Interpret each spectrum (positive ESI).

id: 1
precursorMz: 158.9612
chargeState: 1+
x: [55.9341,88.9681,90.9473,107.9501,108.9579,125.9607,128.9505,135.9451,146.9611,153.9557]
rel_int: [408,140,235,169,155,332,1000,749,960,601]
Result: Likely inorganic or metal-containing ion. It comes off at 13.9 min.

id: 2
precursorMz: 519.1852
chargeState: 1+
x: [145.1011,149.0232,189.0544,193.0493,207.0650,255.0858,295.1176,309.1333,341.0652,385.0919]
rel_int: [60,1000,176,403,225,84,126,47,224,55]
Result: Tentative composition C26H31O11+. It comes off at 14.0 min.
Peaks:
385.0919 C20H17O8+ (C6H14O3 lost)
341.0652 C18H13O7+ (C8H18O4 lost)
309.1333 C16H21O6+
295.1176 C15H19O6+
255.0858 C12H15O6+
207.0650 C11H11O4+
193.0493 C10H9O4+
189.0544 C11H9O3+
149.0232 C8H5O3+
145.1011 C11H13+

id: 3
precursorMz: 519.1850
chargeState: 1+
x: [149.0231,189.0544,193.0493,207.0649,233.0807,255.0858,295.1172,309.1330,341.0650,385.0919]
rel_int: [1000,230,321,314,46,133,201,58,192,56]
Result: Tentative composition C26H31O11+. It comes off at 13.8 min.
Peaks:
385.0919 C20H17O8+ (C6H14O3 lost)
341.0650 C18H13O7+ (C8H18O4 lost)
309.1330 C16H21O6+
295.1172 C15H19O6+
255.0858 C12H15O6+
233.0807 C13H13O4+
207.0649 C11H11O4+
193.0493 C10H9O4+
189.0544 C11H9O3+
149.0231 C8H5O3+

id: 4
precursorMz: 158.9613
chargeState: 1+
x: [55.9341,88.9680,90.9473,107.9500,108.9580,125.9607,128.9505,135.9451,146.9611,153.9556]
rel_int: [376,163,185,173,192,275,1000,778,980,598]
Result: Likely inorganic or metal-containing ion. It comes off at 14.4 min.

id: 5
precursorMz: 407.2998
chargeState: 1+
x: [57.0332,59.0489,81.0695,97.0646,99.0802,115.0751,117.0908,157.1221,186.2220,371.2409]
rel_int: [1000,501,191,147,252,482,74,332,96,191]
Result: Tentatively C=CCOCC(C)OCC(C)OCC(C)OCC(C)OCC(C)OCC(C)O (C21H42O7, [M+H]+). Likely class: Organooxygen compounds. It comes off at 15.3 min.
Peaks:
157.1221 C9H17O2+
117.0908 C6H13O2+
115.0751 C6H11O2+
99.0802 C6H11O+
97.0646 C6H9O+
81.0695 C6H9+
59.0489 C3H7O+
57.0332 C3H5O+
Ranked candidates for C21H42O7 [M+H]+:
0.55 C=CCOCC(C)OCC(C)OCC(C)OCC(C)OCC(C)OCC(C)O
0.45 not listed

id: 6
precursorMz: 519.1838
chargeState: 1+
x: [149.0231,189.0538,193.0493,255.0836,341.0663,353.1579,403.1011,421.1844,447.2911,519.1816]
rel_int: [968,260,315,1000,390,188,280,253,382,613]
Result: C24H32NaO11+; most likely C24H32O11 as [M+Na]+. No structure assigned. Likely class: Carboxylic acids and derivatives. This scan alone may not settle the call. It comes off at 13.4 min.
Peaks:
519.1816 C24H32NaO11+ precursor
421.1844 C22H29O8+ (C2H3NaO3 lost)
353.1579 C18H25O7+ (C6H7NaO4 lost)
255.0836 C10H16NaO6+
193.0493 C10H9O4+
189.0538 C11H9O3+
149.0231 C8H5O3+

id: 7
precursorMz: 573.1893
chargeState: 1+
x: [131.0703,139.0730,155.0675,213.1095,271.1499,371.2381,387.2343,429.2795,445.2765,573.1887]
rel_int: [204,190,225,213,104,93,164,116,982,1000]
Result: Fragments with one fitting formula: 131.0703 C6H11O3+. It comes off at 14.3 min.

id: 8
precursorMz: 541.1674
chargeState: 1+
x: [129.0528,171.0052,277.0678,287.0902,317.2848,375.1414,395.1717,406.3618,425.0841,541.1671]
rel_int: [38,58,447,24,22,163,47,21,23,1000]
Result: C26H30NaO11+; most likely C26H30O11 as [M+Na]+. No structure assigned. This scan alone may not settle the call. It comes off at 13.8 min.
Peaks:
541.1671 C26H30NaO11+ precursor
425.0841 C20H18NaO9+ (C6H12O2 lost)
375.1414 C18H24NaO7+ (C8H6O4 lost)
287.0902 C16H15O5+
277.0678 C12H14NaO6+
129.0528 C4H10NaO3+

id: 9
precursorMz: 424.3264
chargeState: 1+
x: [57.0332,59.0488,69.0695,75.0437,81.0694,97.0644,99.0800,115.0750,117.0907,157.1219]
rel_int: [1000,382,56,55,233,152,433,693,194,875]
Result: Tentatively C=CCOCC(C)OCC(C)OCC(C)OCC(C)OCC(C)OCC(C)O (C21H42O7, [M+NH4]+). Likely class: Organooxygen compounds. It comes off at 15.2 min.
Peaks:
157.1219 C9H17O2+
117.0907 C6H13O2+
115.0750 C6H11O2+
99.0800 C6H11O+
97.0644 C6H9O+
81.0694 C6H9+
75.0437 C3H7O2+
69.0695 C5H9+
59.0488 C3H7O+
57.0332 C3H5O+
Ranked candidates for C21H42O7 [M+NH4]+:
0.62 C=CCOCC(C)OCC(C)OCC(C)OCC(C)OCC(C)OCC(C)O
0.03 C=CCOC(C)COC(C)COC(C)COC(C)COC(C)COC(C)CO (in silico)
0.35 not listed

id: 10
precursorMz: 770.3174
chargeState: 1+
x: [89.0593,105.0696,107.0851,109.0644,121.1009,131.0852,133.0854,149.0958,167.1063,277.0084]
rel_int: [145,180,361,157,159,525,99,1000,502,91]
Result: Fragments with one fitting formula: 149.0958 C10H13O+, 133.0854 C6H13O3+, 131.0852 C10H11+, 121.1009 C9H13+, 109.0644 C7H9O+, 107.0851 C8H11+, 105.0696 C8H9+, 89.0593 C4H9O2+. It comes off at 13.5 min.

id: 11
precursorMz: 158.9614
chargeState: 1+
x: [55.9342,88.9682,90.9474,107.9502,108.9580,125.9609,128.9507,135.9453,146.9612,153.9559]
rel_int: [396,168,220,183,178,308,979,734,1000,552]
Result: Likely inorganic or metal-containing ion. It comes off at 14.8 min.

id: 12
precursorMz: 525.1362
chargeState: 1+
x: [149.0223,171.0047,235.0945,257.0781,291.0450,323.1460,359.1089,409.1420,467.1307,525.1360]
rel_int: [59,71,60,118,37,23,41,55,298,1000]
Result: C25H26NaO11+; most likely C25H26O11 as [M+Na]+. No structure assigned. It comes off at 15.0 min.
Peaks:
525.1360 C25H26NaO11+ precursor
467.1307 C23H24NaO9+ (C2H2O2 lost)
359.1089 C17H20NaO7+ (C8H6O4 lost)
257.0781 C13H14NaO4+
235.0945 C11H16NaO4+
149.0223 C8H5O3+

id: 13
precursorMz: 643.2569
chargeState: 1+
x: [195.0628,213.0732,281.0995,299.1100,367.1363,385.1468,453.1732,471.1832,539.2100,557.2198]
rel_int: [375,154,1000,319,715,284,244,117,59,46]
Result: Likely CC(O)CC(=O)OC(C)CC(=O)OC(C)CC(=O)OC(C)CC(=O)OC(C)CC(=O)OC(C)CC(=O)OC(C)CC(=O)O (C28H44O15, [M+Na]+). Likely class: Carboxylic acids and derivatives. It comes off at 14.6 min.
Peaks:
471.1832 C20H32NaO11+ (C8H12O4 lost)
385.1468 C16H26NaO9+
367.1363 C16H24NaO8+
299.1100 C12H20NaO7+
281.0995 C12H18NaO6+
213.0732 C8H14NaO5+
195.0628 C8H12NaO4+
Ranked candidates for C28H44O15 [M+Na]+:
0.80 CC(O)CC(=O)OC(C)CC(=O)OC(C)CC(=O)OC(C)CC(=O)OC(C)CC(=O)OC(C)CC(=O)OC(C)CC(=O)O
0.20 not listed

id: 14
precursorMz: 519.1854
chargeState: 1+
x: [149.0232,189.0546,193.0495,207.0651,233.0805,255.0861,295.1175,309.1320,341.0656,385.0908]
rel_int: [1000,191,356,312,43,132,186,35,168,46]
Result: Tentative composition C26H31O11+. It comes off at 14.0 min.
Peaks:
385.0908 C20H17O8+ (C6H14O3 lost)
341.0656 C18H13O7+ (C8H18O4 lost)
295.1175 C15H19O6+
255.0861 C12H15O6+
233.0805 C13H13O4+
207.0651 C11H11O4+
193.0495 C10H9O4+
189.0546 C11H9O3+
149.0232 C8H5O3+

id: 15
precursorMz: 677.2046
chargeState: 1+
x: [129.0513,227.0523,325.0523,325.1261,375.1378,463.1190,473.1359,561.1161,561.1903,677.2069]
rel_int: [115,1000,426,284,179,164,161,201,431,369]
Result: C30H38NaO16+; most likely C30H38O16 as [M+Na]+. No structure assigned. It comes off at 13.9 min.
Peaks:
677.2069 C30H38NaO16+ precursor
463.1190 C20H24NaO11+
325.1261 C14H22NaO7+
325.0523 C12H14NaO9+
227.0523 C8H12NaO6+
129.0513 C4H10NaO3+

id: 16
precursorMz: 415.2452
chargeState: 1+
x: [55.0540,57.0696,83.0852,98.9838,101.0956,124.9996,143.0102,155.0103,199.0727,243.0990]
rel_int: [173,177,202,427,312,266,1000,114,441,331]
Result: C18H40O8P+; most likely C18H39O8P as [M+H]+. No structure assigned. Likely class: Organic phosphoric acids and derivatives. It comes off at 14.9 min.
Peaks:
243.0990 C8H20O6P+ (C10H20O2 lost)
199.0727 C6H16O5P+
155.0103 C3H8O5P+
143.0102 C2H8O5P+
124.9996 C2H6O4P+
101.0956 C6H13O+
98.9838 H4O4P+
83.0852 C6H11+
57.0696 C4H9+
55.0540 C4H7+
Ranked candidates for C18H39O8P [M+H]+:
0.30 bis(2-butoxyethyl) 2-(3-hydroxybutoxy)ethyl phosphate, CCCCOCCOP(=O)(OCCOCCCC)OCCOCCC(C)O
0.06 bis(2-butoxyethyl) 2-(2-hydroxybutoxy)ethyl phosphate, CCCCOCCOP(=O)(OCCOCCCC)OCCOCC(O)CC (in silico)
0.05 bis(2-butoxyethyl) 2-(4-hydroxybutoxy)ethyl phosphate, CCCCOCCOP(=O)(OCCOCCCC)OCCOCCCCO
0.05 bis(2-butoxyethyl) 2-(1-hydroxybutoxy)ethyl phosphate, CCCCOCCOP(=O)(OCCOCCCC)OCCOC(O)CCC
0.54 not listed

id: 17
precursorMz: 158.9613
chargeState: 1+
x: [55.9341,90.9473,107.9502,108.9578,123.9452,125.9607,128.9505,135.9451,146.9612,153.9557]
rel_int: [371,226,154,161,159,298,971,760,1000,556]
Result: Likely inorganic or metal-containing ion. It comes off at 14.8 min.

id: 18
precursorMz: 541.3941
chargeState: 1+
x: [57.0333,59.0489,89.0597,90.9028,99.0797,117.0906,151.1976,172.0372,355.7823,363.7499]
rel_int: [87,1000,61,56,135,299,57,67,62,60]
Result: Likely PPG (9), CC(O)COC(C)COC(C)COC(C)COC(C)COC(C)COC(C)COC(C)COC(C)CO (C27H56O10, [M+H]+). Likely class: Organooxygen compounds. It comes off at 14.3 min.
Peaks:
117.0906 C6H13O2+
99.0797 C6H11O+
89.0597 C4H9O2+ from *COC(C)CO
59.0489 C3H7O+
57.0333 C3H5O+
Ranked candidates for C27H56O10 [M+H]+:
0.83 PPG (9), CC(O)COC(C)COC(C)COC(C)COC(C)COC(C)COC(C)COC(C)COC(C)CO
0.17 not listed

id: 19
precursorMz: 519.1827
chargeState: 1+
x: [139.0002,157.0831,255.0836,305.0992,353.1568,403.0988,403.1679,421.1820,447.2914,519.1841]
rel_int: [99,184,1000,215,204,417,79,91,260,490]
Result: C24H32NaO11+; most likely C24H32O11 as [M+Na]+. No structure assigned. Likely class: Carboxylic acids and derivatives. It comes off at 13.5 min.
Peaks:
519.1841 C24H32NaO11+ precursor
421.1820 C20H30NaO8+ (C4H2O3 lost)
403.0988 C18H20NaO9+ (C6H12O2 lost)
353.1568 C16H26NaO7+ (C8H6O4 lost)
305.0992 C14H18NaO6+
255.0836 C10H16NaO6+
157.0831 C6H14NaO3+
139.0002 C4H4NaO4+

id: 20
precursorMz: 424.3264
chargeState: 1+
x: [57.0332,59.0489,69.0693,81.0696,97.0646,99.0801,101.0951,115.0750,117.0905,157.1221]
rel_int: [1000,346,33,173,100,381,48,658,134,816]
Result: Tentatively C=CCOCC(C)OCC(C)OCC(C)OCC(C)OCC(C)OCC(C)O (C21H42O7, [M+NH4]+). Likely class: Organooxygen compounds. It comes off at 15.2 min.
Peaks:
157.1221 C9H17O2+
117.0905 C6H13O2+
115.0750 C6H11O2+
101.0951 C6H13O+
99.0801 C6H11O+
97.0646 C6H9O+
81.0696 C6H9+
59.0489 C3H7O+
57.0332 C3H5O+
Ranked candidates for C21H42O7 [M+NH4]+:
0.62 C=CCOCC(C)OCC(C)OCC(C)OCC(C)OCC(C)OCC(C)O
0.03 C=CCOC(C)COC(C)COC(C)COC(C)COC(C)COC(C)CO (in silico)
0.35 not listed

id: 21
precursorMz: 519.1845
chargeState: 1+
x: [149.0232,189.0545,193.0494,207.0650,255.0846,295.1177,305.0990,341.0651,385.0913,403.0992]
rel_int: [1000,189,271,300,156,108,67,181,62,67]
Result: Tentative composition C26H31O11+. It comes off at 13.8 min.
Peaks:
385.0913 C20H17O8+ (C6H14O3 lost)
341.0651 C18H13O7+ (C8H18O4 lost)
295.1177 C15H19O6+
207.0650 C11H11O4+
193.0494 C10H9O4+
189.0545 C11H9O3+
149.0232 C8H5O3+

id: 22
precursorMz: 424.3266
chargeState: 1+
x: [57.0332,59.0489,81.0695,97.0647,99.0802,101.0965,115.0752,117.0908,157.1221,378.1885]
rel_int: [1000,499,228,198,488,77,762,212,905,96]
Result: Tentatively C=CCOCC(C)OCC(C)OCC(C)OCC(C)OCC(C)OCC(C)O (C21H42O7, [M+NH4]+). Likely class: Organooxygen compounds. It comes off at 15.1 min.
Peaks:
157.1221 C9H17O2+
117.0908 C6H13O2+
115.0752 C6H11O2+
101.0965 C6H13O+
99.0802 C6H11O+
97.0647 C6H9O+
81.0695 C6H9+
59.0489 C3H7O+
57.0332 C3H5O+
Ranked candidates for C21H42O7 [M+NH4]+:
0.62 C=CCOCC(C)OCC(C)OCC(C)OCC(C)OCC(C)OCC(C)O
0.03 C=CCOC(C)COC(C)COC(C)COC(C)COC(C)COC(C)CO (in silico)
0.35 not listed

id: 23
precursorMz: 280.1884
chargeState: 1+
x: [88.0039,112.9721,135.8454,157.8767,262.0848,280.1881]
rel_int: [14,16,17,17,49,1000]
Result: Ion formula C14H27NNaO3+; adduct and structure open. This ion alone may not settle the call. It comes off at 14.8 min.

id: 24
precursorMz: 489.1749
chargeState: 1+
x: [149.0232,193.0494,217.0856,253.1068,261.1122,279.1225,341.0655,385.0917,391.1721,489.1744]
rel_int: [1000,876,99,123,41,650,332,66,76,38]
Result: C25H29O10+; most likely C25H28O10 as [M+H]+. No structure assigned. Likely class: Benzene and substituted derivatives. It comes off at 14.5 min.
Peaks:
489.1744 C25H29O10+ precursor
385.0917 C20H17O8+ (C5H12O2 lost)
341.0655 C18H13O7+ (C7H16O3 lost)
279.1225 C15H19O5+
261.1122 C15H17O4+
253.1068 C13H17O5+
217.0856 C13H13O3+
193.0494 C10H9O4+
149.0232 C8H5O3+

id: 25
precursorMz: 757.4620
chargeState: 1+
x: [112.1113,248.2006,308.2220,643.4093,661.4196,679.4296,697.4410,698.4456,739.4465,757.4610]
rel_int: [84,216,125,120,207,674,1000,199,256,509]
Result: C42H65N2O10+; most likely C42H64N2O10 as [M+H]+. No structure assigned. It comes off at 13.7 min.
Peaks:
757.4610 C42H65N2O10+ precursor
697.4410 C40H61N2O8+ (C2H4O2 lost)
679.4296 C40H59N2O7+ (C2H6O3 lost)
661.4196 C40H57N2O6+ (C2H8O4 lost)
643.4093 C40H55N2O5+ (C2H10O5 lost)
308.2220 C18H30NO3+
248.2006 C16H26NO+
112.1113 C7H14N+
Ranked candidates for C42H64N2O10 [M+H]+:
0.05 CNCCNCC1(O)C2OC(=O)C=C2C2C(CC3(O)C2(C)CCC2C3(O)CC3CC(C(C)C4CCCC4)CCC4C(O)CCC2(C=O)C34OC(C)=O)C1O (in silico)
0.03 CNCCNCC1(O)C2OC(=O)C=C2C2C(CC3(OC(C)=O)C2(C)CCC2C3(O)CC3CC(C(C)C4CCCC4)CCC4C(O)CCC2(C=O)C34O)C1O (in silico)
0.03 CNCCNCC1(O)C2OC(=O)C=C2C2C(CC3(O)C2(C)CCC2C3(O)CC3CC(C(C)C4CCCC4)CCC4C(OC(C)=O)CCC2(C=O)C34O)C1O (in silico)
0.89 not listed

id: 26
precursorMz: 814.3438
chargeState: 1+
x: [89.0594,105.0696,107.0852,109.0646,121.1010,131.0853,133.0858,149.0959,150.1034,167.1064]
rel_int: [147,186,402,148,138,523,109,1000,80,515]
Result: Fragments with one fitting formula: 149.0959 C10H13O+, 133.0858 C6H13O3+, 131.0853 C10H11+, 121.1010 C9H13+, 109.0646 C7H9O+, 107.0852 C8H11+, 105.0696 C8H9+, 89.0594 C4H9O2+. It comes off at 13.6 min.

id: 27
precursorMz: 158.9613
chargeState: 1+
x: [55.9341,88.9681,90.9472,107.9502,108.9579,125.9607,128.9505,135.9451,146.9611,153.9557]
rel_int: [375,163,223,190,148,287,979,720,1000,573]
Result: Likely inorganic or metal-containing ion. It comes off at 15.0 min.

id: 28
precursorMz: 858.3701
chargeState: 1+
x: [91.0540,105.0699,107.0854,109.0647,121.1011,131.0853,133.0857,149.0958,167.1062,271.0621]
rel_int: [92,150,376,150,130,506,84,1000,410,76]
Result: Fragments with one fitting formula: 149.0958 C10H13O+, 133.0857 C6H13O3+, 131.0853 C10H11+, 121.1011 C9H13+, 109.0647 C7H9O+, 107.0854 C8H11+, 105.0699 C8H9+, 91.0540 C7H7+. It comes off at 13.6 min.

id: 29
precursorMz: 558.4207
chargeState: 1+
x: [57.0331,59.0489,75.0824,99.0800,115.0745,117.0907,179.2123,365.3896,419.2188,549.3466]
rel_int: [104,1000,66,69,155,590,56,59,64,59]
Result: Likely PPG (9), CC(O)COC(C)COC(C)COC(C)COC(C)COC(C)COC(C)COC(C)COC(C)CO (C27H56O10, [M+NH4]+). Likely class: Organooxygen compounds. This scan alone may not settle the call. It comes off at 14.4 min.
Peaks:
117.0907 C6H13O2+
115.0745 C6H11O2+
99.0800 C6H11O+
59.0489 C3H7O+
57.0331 C3H5O+
Ranked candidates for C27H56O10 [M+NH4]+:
0.87 PPG (9), CC(O)COC(C)COC(C)COC(C)COC(C)COC(C)COC(C)COC(C)COC(C)CO
0.13 not listed

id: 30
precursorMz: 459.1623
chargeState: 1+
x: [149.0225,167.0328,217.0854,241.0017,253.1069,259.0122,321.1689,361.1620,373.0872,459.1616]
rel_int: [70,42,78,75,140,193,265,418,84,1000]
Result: C22H28NaO9+; most likely C22H28O9 as [M+Na]+. No structure assigned. It comes off at 14.9 min.
Peaks:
459.1616 C22H28NaO9+ precursor
373.0872 C17H18NaO8+ (C5H10O lost)
361.1620 C18H26NaO6+ (C4H2O3 lost)
321.1689 C18H25O5+ (C4H3NaO4 lost)
253.1069 C13H17O5+
217.0854 C13H13O3+
167.0328 C8H7O4+
149.0225 C8H5O3+
Ranked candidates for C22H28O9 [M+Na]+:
0.15 CC(C)(CO)COC(=O)c1ccc(C(=O)OCC(C)(C)COC(=O)C=CC(=O)O)cc1 (in silico)
0.85 not listed

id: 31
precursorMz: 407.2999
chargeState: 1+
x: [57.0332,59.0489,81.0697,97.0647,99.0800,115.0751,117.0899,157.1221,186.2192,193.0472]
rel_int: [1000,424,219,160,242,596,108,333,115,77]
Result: Tentatively C=CCOCC(C)OCC(C)OCC(C)OCC(C)OCC(C)OCC(C)O (C21H42O7, [M+H]+). Likely class: Organooxygen compounds. It comes off at 15.1 min.
Peaks:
157.1221 C9H17O2+
117.0899 C6H13O2+
115.0751 C6H11O2+
99.0800 C6H11O+
97.0647 C6H9O+
81.0697 C6H9+
59.0489 C3H7O+
57.0332 C3H5O+
Ranked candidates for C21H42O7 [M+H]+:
0.54 C=CCOCC(C)OCC(C)OCC(C)OCC(C)OCC(C)OCC(C)O
0.46 not listed

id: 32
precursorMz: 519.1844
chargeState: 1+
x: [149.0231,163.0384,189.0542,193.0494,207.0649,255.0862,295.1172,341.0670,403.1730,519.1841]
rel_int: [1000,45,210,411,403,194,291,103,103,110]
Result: Tentative composition C26H31O11+. It comes off at 14.1 min.
Peaks:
519.1841 C26H31O11+ precursor
403.1730 C22H27O7+ (C4H4O4 lost)
295.1172 C15H19O6+
255.0862 C12H15O6+
207.0649 C11H11O4+
193.0494 C10H9O4+
189.0542 C11H9O3+
163.0384 C9H7O3+
149.0231 C8H5O3+

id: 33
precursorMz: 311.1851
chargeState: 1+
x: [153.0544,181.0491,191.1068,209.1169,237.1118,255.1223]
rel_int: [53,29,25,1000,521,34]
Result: C17H27O5+; most likely C17H26O5 as [M+H]+. No structure assigned. It comes off at 14.9 min.
Peaks:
237.1118 C13H17O4+ (C4H10O lost)
209.1169 C12H17O3+ (C5H10O2 lost)
153.0544 C8H9O3+ (C9H18O2 lost)

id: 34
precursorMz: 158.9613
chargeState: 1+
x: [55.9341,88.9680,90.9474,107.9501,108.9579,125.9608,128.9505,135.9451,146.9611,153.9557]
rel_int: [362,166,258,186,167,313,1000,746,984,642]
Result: Likely inorganic or metal-containing ion. It comes off at 15.0 min.

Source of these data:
Source given for the study: environmental samples
Acquired on: Q Exactive
Preparation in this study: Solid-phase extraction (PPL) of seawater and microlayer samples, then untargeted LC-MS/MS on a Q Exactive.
This injection: material: sea surface microlayer; setting: seaspray mesocosm; extract: solid-phase extraction (PPL)
Title: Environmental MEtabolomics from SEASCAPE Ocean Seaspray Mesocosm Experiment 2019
Keywords: Environmental Metabolomics, Seaspray Aerosol, DOM, Dissolved Organic Matter, Exometabolome
